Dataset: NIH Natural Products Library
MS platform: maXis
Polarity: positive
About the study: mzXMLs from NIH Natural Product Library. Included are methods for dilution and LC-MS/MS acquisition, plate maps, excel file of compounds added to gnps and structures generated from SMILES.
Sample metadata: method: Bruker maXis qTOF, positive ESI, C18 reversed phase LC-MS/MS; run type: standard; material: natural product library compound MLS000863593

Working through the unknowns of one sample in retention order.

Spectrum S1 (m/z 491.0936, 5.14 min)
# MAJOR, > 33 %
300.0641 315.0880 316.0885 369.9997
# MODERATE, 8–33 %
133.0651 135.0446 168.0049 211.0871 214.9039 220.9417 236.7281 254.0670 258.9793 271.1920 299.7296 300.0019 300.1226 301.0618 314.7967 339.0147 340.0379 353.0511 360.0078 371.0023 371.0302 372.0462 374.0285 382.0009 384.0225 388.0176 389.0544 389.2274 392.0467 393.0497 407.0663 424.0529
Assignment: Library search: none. Tentative formulas, best first: C21H19N2O12+, score 0.12.

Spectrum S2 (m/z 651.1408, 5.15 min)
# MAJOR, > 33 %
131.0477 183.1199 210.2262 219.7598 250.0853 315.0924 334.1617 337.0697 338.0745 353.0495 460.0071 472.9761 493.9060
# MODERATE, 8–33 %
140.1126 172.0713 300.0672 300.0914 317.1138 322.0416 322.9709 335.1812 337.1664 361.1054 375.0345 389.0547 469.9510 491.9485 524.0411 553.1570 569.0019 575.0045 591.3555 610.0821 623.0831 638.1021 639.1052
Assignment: [2M+Na]+ of C17H14O6; probably Pectolinarigenin, COc1ccc(-c2cc(=O)c3c(O)c(OC)c(O)cc3o2)cc1 or a near isomer. Class: Flavonoids. Another ion of the same compound would help confirm this. Confidence 0.85.
Peaks: 317.1138: C19H18NaO3+; 389.0547: C18H13O10+; 553.1570: C32H25O9+ loss of C2H3NaO3

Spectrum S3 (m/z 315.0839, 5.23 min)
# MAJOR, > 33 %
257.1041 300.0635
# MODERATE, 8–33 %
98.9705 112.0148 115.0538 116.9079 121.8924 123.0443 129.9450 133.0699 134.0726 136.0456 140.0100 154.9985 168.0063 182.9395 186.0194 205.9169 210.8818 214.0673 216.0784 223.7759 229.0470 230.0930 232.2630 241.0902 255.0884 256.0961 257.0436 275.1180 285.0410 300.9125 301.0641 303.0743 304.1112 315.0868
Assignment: [M+H]+ of C17H14O6; probably Pectolinarigenin, COc1ccc(-c2cc(=O)c3c(O)c(OC)c(O)cc3o2)cc1 or a near isomer.

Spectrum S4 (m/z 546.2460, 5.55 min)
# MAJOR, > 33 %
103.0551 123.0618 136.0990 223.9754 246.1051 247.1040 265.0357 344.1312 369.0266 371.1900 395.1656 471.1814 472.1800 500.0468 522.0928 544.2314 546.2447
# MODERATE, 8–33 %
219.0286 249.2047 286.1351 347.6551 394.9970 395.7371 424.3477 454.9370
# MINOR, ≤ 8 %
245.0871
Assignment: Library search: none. Tentative formulas, best first: C25H41NO10P+, score 0.16.

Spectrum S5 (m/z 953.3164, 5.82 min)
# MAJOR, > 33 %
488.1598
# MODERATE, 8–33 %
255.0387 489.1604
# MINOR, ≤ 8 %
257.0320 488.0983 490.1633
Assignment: C56H46N6NaO8+; most likely C28H23N3O4 as [2M+Na]+. No structure assigned. Another ion of the same compound would help confirm this. Confidence 0.84.

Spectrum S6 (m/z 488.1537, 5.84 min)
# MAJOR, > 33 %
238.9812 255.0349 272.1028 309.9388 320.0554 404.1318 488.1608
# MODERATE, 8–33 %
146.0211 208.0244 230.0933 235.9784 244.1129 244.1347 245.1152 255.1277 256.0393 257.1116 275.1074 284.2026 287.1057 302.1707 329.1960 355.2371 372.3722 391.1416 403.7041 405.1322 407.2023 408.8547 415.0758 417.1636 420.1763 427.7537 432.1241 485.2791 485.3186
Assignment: C28H23N3NaO4+; most likely C28H23N3O4 as [M+Na]+. No structure assigned. Class: Indoles and derivatives. Another ion of the same compound would help confirm this. Confidence 0.87.
Peaks: 404.1318: C27H18NO3+ loss of CH5N2NaO; 417.1636: C28H21N2O2+ loss of H2NNaO2; 420.1763: C27H22N3O2+ loss of CHNaO2; 488.1608: C28H23N3NaO4+ (precursor)

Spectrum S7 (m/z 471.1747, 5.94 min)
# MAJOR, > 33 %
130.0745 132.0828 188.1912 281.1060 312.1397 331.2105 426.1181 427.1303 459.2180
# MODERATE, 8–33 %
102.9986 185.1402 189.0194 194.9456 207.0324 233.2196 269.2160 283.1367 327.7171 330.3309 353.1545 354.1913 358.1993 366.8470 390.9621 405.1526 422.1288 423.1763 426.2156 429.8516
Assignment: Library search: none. No confident formula. Neutral losses: C2H7N to 426.1181, CH4S to 423.1763.

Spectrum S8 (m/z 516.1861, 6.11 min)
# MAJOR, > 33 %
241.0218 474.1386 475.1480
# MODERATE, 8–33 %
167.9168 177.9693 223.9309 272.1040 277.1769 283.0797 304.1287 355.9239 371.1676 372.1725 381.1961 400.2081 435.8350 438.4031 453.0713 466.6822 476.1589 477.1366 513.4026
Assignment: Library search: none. Tentative formulas, best first: C18H40NNaO8PS2+, score 0.64. If right, neutral C18H40NO8PS2, [M+Na]+. Under C18H40NNaO8PS2+: main product ions: 474.1386 C15H34NNaO8PS2+, 177.9693 C2H6NNaO3PS+. Neutral losses: C3H6 to 474.1386.

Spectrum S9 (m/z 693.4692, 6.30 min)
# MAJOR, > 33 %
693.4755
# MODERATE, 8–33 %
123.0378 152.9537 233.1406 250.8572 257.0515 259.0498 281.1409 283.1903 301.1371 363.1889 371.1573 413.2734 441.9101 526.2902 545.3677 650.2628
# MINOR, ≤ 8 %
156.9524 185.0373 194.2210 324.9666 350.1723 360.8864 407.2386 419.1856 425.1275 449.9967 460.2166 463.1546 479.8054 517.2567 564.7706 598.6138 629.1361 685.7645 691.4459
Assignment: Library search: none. Tentative formulas, best first: C36H70O10P+, score 0.10.

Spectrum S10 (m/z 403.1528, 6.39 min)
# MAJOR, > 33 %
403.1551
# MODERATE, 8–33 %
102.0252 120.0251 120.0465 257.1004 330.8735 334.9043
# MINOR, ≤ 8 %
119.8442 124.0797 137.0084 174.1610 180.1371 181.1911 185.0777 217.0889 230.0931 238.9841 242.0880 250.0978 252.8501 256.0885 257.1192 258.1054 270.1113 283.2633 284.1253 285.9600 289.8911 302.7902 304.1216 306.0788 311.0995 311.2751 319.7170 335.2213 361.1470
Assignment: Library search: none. No confident formula. Neutral losses: C2H2O to 361.1470. Fragments with one fitting formula: 174.1610 C8H20N3O+.

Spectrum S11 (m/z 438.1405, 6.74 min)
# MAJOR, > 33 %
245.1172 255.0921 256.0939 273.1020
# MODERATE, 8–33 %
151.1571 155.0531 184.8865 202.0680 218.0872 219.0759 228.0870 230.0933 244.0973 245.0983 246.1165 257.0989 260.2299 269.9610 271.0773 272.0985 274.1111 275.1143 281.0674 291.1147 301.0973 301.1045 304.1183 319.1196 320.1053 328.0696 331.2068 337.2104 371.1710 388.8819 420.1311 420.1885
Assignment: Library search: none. No confident formula. Neutral losses: H2O to 420.1311.

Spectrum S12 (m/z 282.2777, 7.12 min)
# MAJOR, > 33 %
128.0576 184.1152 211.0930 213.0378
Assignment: Best ion formula, uncertain: C18H36NO+. Much of the strong signal is not assigned to this ion.

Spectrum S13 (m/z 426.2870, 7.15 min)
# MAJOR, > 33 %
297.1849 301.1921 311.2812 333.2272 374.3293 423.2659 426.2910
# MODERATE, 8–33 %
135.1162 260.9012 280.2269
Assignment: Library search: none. Tentative formulas, best first: C23H40NO6+, score 0.10.

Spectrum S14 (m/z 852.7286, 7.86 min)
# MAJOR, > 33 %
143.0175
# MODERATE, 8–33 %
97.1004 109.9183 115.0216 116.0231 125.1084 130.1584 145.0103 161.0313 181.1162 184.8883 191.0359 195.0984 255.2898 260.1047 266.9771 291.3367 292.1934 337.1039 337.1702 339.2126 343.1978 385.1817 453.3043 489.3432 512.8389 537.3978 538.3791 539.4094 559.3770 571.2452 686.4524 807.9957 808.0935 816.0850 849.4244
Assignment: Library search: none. No confident formula. Fragments with one fitting formula: 130.1584 C8H20N+, 125.1084 C7H13N2+, 97.1004 C7H13+.

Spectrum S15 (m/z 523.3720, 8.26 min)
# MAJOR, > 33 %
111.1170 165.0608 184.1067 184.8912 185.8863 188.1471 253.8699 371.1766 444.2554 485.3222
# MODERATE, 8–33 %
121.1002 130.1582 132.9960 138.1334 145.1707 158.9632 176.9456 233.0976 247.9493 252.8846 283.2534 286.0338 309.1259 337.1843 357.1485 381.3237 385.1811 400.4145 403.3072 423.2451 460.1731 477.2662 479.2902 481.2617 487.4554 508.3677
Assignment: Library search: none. No confident formula. Fragments with one fitting formula: 145.1707 C8H21N2+, 130.1582 C8H20N+, 111.1170 C8H15+.

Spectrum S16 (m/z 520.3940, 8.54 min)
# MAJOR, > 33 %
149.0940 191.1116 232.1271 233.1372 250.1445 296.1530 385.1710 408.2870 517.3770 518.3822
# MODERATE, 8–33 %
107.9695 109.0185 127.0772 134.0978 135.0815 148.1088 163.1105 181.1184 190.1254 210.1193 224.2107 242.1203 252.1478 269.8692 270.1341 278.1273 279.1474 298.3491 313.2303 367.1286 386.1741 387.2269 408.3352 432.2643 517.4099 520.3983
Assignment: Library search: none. Tentative formulas, best first: C26H54N3O7+, score 0.11.
